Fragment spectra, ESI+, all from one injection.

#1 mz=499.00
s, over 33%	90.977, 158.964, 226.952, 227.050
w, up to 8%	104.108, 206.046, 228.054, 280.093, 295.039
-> Reads as inorganic or metal-containing ion. Estimated probability 0.80. tR 177 s.

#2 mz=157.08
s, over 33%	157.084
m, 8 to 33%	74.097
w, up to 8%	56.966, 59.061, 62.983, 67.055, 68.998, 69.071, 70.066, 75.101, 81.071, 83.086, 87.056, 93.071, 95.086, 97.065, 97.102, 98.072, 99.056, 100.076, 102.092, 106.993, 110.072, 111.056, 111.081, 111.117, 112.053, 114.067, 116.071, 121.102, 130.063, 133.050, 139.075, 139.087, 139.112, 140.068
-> Low-mass fragments fit 121.102 C9H13+, 97.102 C7H13+, 95.086 C7H11+, 93.071 C7H9+. tR 178 s.

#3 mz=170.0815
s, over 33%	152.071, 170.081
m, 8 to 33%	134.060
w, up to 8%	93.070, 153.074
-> Low-mass fragments fit 152.071 C8H10NO2+. tR 183 s.

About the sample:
Source: Aspergillus terreus
Instrument: Q Exactive
Title: FAC-MS A terreus
Tags: FAC-MS
